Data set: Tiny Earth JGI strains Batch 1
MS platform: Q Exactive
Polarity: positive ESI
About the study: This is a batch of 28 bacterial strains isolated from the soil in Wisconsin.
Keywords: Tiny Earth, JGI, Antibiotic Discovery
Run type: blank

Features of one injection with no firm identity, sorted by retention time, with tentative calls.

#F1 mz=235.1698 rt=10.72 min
235.170 999 C15H23O2+ (precursor)
179.107 196 C11H15O2+ (loss of C4H8)
57.071 174 C4H9+ (loss of C11H14O2)
217.196 97
185.030 81
169.035 76
193.016 35
189.164 19 C14H21+ (loss of CH2O2)
93.071 19 C7H9+ (loss of C8H14O2)
228.888 18
109.102 18 C8H13+ (loss of C7H10O2)
141.070 17
123.117 16 C9H15+ (loss of C6H8O2)
223.068 15
167.054 15
147.117 15 C11H15+ (loss of C4H8O2)
135.880 14
208.253 14
61.942 14
123.988 13
74.077 13
-> Ion C15H23O2+, likely [M+H]+ of C15H22O2; structure open.
Chance of each structure for C15H22O2 [M+H]+: 3,5-Ditert-butyl-4-hydroxybenzaldehyde, CC(C)(C)c1cc(C=O)cc(C(C)(C)C)c1O, p=39% | 3,5-Di-tert-butylsalicylaldehyde, CC(C)(C)c1cc(C=O)c(O)c(C(C)(C)C)c1, p=10% | not listed, p=51%

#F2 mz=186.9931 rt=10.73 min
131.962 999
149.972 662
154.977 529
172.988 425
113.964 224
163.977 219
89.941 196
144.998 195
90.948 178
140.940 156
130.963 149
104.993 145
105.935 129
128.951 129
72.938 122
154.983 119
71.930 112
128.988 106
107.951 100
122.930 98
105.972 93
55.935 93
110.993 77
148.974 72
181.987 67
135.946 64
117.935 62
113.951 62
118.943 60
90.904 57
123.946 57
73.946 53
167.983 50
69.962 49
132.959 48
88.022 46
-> Likely inorganic or metal-containing ion.

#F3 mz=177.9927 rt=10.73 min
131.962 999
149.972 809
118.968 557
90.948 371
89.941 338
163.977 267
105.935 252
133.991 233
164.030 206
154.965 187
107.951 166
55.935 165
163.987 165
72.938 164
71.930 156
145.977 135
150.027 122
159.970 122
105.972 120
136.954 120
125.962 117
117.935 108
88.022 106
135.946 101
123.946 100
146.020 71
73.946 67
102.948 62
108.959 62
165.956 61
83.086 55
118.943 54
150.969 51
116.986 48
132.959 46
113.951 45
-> Likely inorganic or metal-containing ion.

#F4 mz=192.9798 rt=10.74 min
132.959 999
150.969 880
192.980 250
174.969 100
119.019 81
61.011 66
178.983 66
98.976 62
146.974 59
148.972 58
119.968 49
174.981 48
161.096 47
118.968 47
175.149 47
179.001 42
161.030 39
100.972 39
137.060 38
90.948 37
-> Likely iron adduct ion: FeC4H9O5+.

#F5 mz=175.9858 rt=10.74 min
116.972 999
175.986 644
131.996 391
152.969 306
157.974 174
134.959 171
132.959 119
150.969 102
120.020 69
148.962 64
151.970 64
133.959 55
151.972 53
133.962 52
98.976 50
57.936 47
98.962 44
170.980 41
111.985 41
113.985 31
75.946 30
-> Likely inorganic or metal-containing ion.

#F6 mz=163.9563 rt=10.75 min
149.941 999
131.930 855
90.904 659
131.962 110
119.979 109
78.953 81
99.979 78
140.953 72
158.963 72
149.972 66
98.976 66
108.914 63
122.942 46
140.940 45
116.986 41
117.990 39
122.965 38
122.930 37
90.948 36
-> Likely inorganic or metal-containing ion.

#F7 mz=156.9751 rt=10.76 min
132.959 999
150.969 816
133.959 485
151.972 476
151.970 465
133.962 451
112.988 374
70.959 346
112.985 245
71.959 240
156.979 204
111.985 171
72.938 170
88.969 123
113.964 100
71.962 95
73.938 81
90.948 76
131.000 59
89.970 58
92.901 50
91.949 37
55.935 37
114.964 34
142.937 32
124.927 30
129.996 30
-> Likely inorganic or metal-containing ion.

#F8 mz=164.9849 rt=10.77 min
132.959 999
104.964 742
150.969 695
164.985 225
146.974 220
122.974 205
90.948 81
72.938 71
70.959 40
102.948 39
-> Likely inorganic or metal-containing ion.

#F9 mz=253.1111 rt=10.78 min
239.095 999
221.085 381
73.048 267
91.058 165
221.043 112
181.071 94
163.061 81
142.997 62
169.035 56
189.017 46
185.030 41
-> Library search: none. Tentative formulas, best first: C10H21O5S+ (score 0.14, explains 58%). Losses from the precursor: CH4O to 221.085, C6H10O5 to 91.058, C6H12O6 to 73.048.

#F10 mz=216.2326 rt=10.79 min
198.222 999 C13H28N+ (loss of H2O)
216.233 463 C13H30NO+ (precursor)
155.974 180
132.959 159
150.969 108
173.985 101
69.071 80 C5H9+ (loss of C8H21NO)
83.086 76 C6H11+ (loss of C7H19NO)
97.102 71 C7H13+ (loss of C6H17NO)
111.985 62
55.055 46 C4H7+ (loss of C9H23NO)
-> Tentatively the lipid SPB 13:0;O (C13H29NO, [M+H]+).

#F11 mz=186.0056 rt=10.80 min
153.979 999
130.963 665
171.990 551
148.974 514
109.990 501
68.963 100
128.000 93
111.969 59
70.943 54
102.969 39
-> Likely inorganic or metal-containing ion.

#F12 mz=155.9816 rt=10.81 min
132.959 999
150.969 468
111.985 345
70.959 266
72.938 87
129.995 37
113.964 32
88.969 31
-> Likely inorganic or metal-containing ion.

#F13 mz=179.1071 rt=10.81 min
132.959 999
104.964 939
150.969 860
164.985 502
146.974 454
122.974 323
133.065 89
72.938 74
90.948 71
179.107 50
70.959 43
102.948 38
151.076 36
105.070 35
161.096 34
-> Ion C11H15O2+, likely [M+H]+ of C11H14O2; structure open. Some main peaks are unassigned, so the spectrum may be mixed.

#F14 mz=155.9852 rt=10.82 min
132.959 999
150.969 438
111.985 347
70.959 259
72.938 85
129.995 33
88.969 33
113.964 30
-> Likely inorganic or metal-containing ion.

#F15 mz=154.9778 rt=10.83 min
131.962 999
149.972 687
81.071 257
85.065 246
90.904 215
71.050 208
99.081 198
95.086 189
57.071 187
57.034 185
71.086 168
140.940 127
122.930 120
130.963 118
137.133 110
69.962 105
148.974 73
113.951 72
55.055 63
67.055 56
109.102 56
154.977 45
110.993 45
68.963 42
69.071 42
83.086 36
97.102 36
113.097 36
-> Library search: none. No formula scored well.

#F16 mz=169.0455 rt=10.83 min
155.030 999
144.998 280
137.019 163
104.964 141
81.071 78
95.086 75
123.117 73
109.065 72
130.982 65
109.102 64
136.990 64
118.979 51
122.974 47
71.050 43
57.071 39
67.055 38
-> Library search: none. No formula scored well. Losses from the precursor: CH4O to 137.019. Low-mass fragments fit 81.071 C6H9+.
